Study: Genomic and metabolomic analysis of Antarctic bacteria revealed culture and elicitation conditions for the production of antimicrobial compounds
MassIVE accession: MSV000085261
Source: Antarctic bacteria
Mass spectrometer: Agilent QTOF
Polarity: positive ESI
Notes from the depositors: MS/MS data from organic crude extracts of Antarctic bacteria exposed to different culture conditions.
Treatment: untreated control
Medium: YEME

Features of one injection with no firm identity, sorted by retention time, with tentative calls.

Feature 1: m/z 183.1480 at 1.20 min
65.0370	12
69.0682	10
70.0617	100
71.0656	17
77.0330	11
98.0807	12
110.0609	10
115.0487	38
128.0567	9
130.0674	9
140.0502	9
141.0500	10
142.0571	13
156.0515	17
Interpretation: Ion formula probably C10H19N2O+. A better scan would help confirm this. Much of the strong signal is not assigned to this ion.

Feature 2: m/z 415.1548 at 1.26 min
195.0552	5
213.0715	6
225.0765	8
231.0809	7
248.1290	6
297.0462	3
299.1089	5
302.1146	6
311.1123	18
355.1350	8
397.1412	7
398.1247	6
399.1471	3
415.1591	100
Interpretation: Precursor loses C2H4O2 to 355.1350.

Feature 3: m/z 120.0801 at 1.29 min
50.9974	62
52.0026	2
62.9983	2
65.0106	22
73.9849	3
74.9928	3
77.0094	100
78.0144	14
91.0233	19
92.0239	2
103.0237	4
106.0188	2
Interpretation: Ion formula probably C8H10N+. A better scan would help confirm this. Much of the strong signal is not assigned to this ion.

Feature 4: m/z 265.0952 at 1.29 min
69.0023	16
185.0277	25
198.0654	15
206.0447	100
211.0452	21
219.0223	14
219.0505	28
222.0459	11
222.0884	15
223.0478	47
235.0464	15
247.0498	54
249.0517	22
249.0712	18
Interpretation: Ion formula probably C16H13N2O2+. A better scan would help confirm this.

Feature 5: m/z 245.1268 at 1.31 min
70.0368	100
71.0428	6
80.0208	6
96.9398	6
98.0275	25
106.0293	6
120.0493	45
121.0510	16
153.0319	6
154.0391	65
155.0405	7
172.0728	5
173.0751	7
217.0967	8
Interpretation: Ion formula probably C14H17N2O2+. A better scan would help confirm this. Much of the strong signal is not assigned to this ion.

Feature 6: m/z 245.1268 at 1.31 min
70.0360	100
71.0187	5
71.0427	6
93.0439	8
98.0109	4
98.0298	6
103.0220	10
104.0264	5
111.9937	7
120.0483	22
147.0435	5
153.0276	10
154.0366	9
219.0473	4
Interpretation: Ion formula probably C14H17N2O2+. A better scan would help confirm this. Much of the strong signal is not assigned to this ion.

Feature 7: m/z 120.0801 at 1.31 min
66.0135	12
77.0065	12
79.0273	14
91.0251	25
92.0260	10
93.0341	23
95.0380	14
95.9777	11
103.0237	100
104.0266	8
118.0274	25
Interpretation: Ion formula probably C8H10N+.

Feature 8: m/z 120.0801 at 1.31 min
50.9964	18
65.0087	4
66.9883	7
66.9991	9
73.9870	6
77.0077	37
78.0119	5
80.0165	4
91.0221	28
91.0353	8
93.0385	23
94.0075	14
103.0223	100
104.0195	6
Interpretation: Ion formula probably C8H10N+. A better scan would help confirm this. Much of the strong signal is not assigned to this ion.

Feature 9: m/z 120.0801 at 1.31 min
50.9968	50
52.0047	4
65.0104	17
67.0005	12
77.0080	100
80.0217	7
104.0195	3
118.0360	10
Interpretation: Ion formula probably C8H10N+. A better scan would help confirm this. Much of the strong signal is not assigned to this ion.

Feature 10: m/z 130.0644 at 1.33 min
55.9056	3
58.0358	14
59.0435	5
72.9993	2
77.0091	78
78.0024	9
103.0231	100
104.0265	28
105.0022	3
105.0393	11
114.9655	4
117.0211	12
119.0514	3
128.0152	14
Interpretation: Ion formula probably C9H8N+. A better scan would help confirm this.

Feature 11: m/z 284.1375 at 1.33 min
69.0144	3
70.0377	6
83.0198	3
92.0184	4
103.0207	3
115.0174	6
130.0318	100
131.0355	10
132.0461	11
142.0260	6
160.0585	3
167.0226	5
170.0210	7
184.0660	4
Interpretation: Composition C16H18N3O2+; not identified further. A better scan would help confirm this. Much of the strong signal is not assigned to this ion.

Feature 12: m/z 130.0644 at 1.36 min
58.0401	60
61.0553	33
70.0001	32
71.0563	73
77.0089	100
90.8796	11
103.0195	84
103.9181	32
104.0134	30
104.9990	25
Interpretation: Ion formula probably C9H8N+. A better scan would help confirm this.

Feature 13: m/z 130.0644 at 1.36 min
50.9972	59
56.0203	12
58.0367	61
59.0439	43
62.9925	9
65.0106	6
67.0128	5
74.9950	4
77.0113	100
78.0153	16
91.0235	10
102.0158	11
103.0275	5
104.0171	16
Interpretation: Ion formula probably C9H8N+. A better scan would help confirm this. Much of the strong signal is not assigned to this ion.

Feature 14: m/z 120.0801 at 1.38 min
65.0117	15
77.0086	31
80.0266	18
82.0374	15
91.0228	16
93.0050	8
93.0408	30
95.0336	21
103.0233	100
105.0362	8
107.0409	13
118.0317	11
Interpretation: Ion formula probably C8H10N+.

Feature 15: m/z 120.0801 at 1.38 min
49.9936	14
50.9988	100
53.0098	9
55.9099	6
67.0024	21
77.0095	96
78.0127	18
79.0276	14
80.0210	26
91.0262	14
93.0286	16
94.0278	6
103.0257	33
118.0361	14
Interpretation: Ion formula probably C8H10N+. A better scan would help confirm this. Much of the strong signal is not assigned to this ion.

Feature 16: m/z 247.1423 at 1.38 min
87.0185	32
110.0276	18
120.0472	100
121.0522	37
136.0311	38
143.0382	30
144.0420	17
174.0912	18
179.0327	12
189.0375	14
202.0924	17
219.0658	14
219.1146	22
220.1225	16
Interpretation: Ion formula probably C14H19N2O2+. A better scan would help confirm this.

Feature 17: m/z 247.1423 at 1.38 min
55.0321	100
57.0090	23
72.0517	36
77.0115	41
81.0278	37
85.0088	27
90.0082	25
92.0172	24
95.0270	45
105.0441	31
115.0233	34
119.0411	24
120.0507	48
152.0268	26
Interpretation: Ion formula probably C14H19N2O2+. A better scan would help confirm this. Much of the strong signal is not assigned to this ion.

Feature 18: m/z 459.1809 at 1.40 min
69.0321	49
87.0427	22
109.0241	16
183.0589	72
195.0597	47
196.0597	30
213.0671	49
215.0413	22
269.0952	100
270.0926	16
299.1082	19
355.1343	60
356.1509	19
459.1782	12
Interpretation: Composition C19H32NaO11+; not identified further. A better scan would help confirm this.

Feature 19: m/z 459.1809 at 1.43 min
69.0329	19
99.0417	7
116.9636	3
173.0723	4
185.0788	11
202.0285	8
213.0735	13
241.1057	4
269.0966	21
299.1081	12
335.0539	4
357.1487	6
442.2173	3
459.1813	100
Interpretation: Ion C19H32NaO11+, likely [M+Na]+ of C19H32O11; structure open. A better scan would help confirm this.
Assigned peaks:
69.0329: C4H5O+
99.0417: C3H8NaO2+
269.0966: C11H18NaO6+ (loss of C8H14O5)
299.1081: C12H20NaO7+ (loss of C7H12O4)
335.0539: C10H16NaO11+ (loss of C9H16)
357.1487: C15H26NaO8+ (loss of C4H6O3)
459.1813: C19H32NaO11+ precursor
Possible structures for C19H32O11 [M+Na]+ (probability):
CC(O)CC(=O)OC(C)CC(=O)OC(C)CC(=O)OC(C)CC(=O)OCC(O)CO (0.35)
something else (0.65)

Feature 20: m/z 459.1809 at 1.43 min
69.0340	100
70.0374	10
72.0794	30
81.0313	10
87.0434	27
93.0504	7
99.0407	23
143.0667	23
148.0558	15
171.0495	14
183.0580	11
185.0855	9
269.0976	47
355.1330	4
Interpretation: Ion C19H32NaO11+, likely [M+Na]+ of C19H32O11; structure open. Class: Carboxylic acids and derivatives. A better scan would help confirm this.
Assigned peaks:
69.0340: C4H5O+
81.0313: C3H6NaO+
87.0434: C4H7O2+
99.0407: C3H8NaO2+
143.0667: C5H12NaO3+
171.0495: C4H11O7+
269.0976: C11H18NaO6+ (loss of C8H14O5)
Possible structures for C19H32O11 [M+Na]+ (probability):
CC(O)CC(=O)OC(C)CC(=O)OC(C)CC(=O)OC(C)CC(=O)OCC(O)CO (0.35)
something else (0.65)

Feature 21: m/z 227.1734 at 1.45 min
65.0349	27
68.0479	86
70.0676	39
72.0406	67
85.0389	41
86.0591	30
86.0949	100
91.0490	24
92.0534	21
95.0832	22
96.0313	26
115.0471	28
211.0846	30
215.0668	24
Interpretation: Ion formula probably C12H23N2O2+.

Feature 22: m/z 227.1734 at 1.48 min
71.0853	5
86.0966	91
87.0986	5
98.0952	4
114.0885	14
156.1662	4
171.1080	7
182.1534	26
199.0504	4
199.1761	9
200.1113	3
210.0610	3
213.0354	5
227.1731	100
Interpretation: Ion C12H23N2O2+, likely [M+H]+ of C12H22N2O2; structure open. Class: Carboxylic acids and derivatives. A better scan would help confirm this.
Assigned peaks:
71.0853: C5H11+ (loss of C7H12N2O2)
86.0966: C5H12N+ (loss of C7H11NO2)
98.0952: C6H12N+ (loss of C6H11NO2)
182.1534: C11H20NO+ (loss of CH3NO)
227.1731: C12H23N2O2+ precursor
Possible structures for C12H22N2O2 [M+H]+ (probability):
Cyclo(L-leucyl-leucyl), CC(C)CC1NC(=O)C(CC(C)C)NC1=O (0.46)
Cyclo-(Leu-Ile), CCC(C)C1N=C(O)C(CC(C)C)N=C1O (0.04)
something else (0.50)

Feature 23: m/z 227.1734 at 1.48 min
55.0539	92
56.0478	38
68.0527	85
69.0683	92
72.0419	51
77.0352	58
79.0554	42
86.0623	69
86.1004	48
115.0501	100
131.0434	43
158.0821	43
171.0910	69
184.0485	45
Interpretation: Composition C12H23N2O2+; not identified further. A better scan would help confirm this. Much of the strong signal is not assigned to this ion.

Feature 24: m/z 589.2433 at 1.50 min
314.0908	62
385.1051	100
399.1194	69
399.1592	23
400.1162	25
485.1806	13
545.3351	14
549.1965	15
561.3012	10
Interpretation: Tentative formulas, best first: C34H37O9+, score 0.10.

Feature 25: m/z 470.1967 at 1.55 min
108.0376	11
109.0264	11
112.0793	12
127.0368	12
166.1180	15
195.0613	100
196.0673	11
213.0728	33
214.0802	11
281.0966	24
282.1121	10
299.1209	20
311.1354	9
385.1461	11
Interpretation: No confident match or formula.

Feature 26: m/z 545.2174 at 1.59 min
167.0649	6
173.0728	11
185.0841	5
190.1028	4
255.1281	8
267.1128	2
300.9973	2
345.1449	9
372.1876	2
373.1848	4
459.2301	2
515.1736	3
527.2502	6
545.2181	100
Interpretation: Composition C23H38NaO13+; not identified further. A better scan would help confirm this.

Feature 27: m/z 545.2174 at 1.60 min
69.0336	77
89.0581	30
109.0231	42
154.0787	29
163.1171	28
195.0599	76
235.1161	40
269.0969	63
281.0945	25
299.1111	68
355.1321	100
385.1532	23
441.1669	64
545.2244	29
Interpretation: Ion C23H38NaO13+, likely [M+Na]+ of C23H38O13; structure open. A better scan would help confirm this.
Assigned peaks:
69.0336: C4H5O+
89.0581: C4H9O2+
235.1161: C10H19O6+
355.1321: C15H24NaO8+ (loss of C8H14O5)
545.2244: C23H38NaO13+ precursor

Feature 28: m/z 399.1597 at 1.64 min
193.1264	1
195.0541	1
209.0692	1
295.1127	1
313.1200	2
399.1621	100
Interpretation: Composition C17H28NaO9+; not identified further. A better scan would help confirm this.

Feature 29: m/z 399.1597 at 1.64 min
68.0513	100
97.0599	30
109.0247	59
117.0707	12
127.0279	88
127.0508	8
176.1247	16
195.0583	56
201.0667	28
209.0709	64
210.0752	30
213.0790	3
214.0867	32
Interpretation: Composition C17H28NaO9+; not identified further. A better scan would help confirm this. Much of the strong signal is not assigned to this ion.
